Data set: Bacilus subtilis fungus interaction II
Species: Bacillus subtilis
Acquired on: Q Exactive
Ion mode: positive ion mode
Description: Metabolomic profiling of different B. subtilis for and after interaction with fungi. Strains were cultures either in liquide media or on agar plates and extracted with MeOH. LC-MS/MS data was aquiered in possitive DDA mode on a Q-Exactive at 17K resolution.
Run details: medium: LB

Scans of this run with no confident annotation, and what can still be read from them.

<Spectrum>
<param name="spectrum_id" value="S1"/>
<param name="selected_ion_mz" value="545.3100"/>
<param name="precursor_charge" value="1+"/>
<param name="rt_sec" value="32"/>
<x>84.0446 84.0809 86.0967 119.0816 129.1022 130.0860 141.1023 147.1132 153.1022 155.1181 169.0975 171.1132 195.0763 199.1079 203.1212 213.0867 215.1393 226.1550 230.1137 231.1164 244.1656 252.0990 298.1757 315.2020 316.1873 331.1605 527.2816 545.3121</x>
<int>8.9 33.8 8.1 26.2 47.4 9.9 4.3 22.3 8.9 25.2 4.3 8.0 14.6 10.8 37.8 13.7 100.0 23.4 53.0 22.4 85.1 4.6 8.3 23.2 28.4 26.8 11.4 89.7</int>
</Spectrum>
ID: Low-mass fragments fit 171.1132 C8H15N2O2+, 155.1181 C8H15N2O+, 153.1022 C8H13N2O+, 147.1132 C6H15N2O2+, 129.1022 C6H13N2O+, 119.0816 C4H11N2O2+, 86.0967 C5H12N+, 84.0809 C5H10N+, 84.0446 C4H6NO+. Commonly read as 84.0809 (lysine or pipecolate immonium), though other structures fit.

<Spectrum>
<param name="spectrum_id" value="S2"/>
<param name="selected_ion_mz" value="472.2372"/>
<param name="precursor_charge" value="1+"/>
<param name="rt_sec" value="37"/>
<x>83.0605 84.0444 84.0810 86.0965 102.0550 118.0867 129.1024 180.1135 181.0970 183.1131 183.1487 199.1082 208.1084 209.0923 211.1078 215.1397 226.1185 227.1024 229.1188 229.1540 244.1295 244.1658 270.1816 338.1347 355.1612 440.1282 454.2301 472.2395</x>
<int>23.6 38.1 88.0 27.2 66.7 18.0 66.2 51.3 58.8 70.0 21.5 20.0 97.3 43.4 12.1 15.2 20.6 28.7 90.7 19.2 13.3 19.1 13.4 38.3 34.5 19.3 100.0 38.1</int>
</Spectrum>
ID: Low-mass fragments fit 129.1024 C6H13N2O+, 118.0867 C5H12NO2+, 102.0550 C4H8NO2+, 86.0965 C5H12N+, 84.0810 C5H10N+, 84.0444 C4H6NO+, 83.0605 C4H7N2+. Commonly read as 86.0965 (leucine or isoleucine immonium), 84.0810 (lysine or pipecolate immonium), 84.0444 (glutamate or glutamine fragment), though other structures fit.

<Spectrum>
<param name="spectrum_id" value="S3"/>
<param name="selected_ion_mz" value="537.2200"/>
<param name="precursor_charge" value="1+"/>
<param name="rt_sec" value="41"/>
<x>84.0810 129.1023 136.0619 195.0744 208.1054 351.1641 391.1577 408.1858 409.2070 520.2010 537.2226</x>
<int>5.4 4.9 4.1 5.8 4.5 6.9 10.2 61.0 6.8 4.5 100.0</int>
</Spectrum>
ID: Low-mass fragments fit 136.0619 C5H6N5+, 129.1023 C6H13N2O+, 84.0810 C5H10N+.

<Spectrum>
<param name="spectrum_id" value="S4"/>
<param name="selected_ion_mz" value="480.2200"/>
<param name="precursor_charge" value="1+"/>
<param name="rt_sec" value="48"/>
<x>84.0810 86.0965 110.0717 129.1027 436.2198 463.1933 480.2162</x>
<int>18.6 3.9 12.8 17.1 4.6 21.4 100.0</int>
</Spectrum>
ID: Neutral losses: NH3 to 463.1933. Candidate ion formulas, none certain: C19H34N3O11+ (100% of fragment height); C20H38N3O6S2+ (100% of fragment height). Under C19H34N3O11+: fragment formulas: 463.1933 C19H31N2O11+, 129.1027 C6H13N2O+, 110.0717 C5H8N3+, 86.0965 C5H12N+, 84.0810 C5H10N+.

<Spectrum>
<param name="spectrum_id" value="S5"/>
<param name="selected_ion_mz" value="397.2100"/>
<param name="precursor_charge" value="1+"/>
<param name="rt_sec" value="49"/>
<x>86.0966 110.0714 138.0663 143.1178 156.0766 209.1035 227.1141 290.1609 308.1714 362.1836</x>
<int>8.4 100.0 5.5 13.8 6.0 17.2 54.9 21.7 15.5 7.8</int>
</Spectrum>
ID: Low-mass fragments fit 156.0766 C6H10N3O2+, 143.1178 C7H15N2O+, 138.0663 C6H8N3O+, 110.0714 C5H8N3+, 86.0966 C5H12N+. Commonly read as 110.0714 (histidine immonium), though other structures fit.

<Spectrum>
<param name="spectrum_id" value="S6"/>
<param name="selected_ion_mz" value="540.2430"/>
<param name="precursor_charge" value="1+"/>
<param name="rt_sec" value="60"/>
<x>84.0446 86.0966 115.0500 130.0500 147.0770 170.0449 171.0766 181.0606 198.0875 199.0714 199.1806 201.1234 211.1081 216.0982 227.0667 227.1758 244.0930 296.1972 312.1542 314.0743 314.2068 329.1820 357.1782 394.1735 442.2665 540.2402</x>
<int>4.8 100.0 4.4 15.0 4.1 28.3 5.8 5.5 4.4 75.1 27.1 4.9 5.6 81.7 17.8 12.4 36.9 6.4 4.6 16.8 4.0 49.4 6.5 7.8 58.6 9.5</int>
<annotation>"C4H6NO+" "C5H12N+" "C4H7N2O2+" "C5H8NO3+" "C5H11N2O3+" "C7H8NO4+" "C7H11N2O3+" "C8H9N2O3+" "C8H12N3O3+" "C8H11N2O4+" "C11H23N2O+" "C9H17N2O3+" "C10H15N2O3+" "C8H14N3O4+" "C9H11N2O5+" "C12H23N2O2+" "C9H14N3O5+" "C15H26N3O3+" "C14H22N3O5+" "C8H17N3O8P+" "C15H28N3O4+" "" "" "" "C20H36N5O6+" "C20H39N5O10P+ precursor"</annotation>
</Spectrum>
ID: Likely formula C20H38N5O10P ([M+H]+, ion C20H39N5O10P+). (p = 0.84)

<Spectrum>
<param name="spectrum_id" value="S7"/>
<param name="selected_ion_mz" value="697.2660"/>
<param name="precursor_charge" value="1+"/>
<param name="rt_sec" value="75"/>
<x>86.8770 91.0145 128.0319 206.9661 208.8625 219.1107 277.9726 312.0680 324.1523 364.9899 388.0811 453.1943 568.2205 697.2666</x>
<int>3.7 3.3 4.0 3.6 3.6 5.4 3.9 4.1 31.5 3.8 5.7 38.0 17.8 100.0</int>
<annotation>"" "" "C3H7NNaO3+" "" "" "C10H16N2NaO2+" "" "" "" "" "C8H19N3NaO13+" "" "" "C27H42N6NaO14+ precursor"</annotation>
</Spectrum>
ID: Likely formula C27H42N6O14 ([M+Na]+, ion C27H42N6NaO14+). This scan alone may not settle the call. (p = 0.88)

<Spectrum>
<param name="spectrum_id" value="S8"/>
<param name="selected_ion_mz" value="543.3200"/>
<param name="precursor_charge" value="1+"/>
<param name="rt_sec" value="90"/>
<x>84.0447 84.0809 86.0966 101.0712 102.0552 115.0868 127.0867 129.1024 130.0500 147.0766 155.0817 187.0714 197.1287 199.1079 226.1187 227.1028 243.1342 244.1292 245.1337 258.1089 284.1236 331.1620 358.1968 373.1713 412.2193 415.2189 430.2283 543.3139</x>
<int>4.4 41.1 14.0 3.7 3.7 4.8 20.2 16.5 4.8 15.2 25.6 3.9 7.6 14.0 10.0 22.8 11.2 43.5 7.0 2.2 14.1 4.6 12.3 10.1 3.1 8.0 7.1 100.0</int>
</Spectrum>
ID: Low-mass fragments fit 155.0817 C7H11N2O2+, 147.0766 C5H11N2O3+, 130.0500 C5H8NO3+, 129.1024 C6H13N2O+, 127.0867 C6H11N2O+, 115.0868 C5H11N2O+, 102.0552 C4H8NO2+, 101.0712 C4H9N2O+, 86.0966 C5H12N+, 84.0809 C5H10N+, 84.0447 C4H6NO+. Commonly read as 86.0966 (leucine or isoleucine immonium), 84.0809 (lysine or pipecolate immonium), though other structures fit.
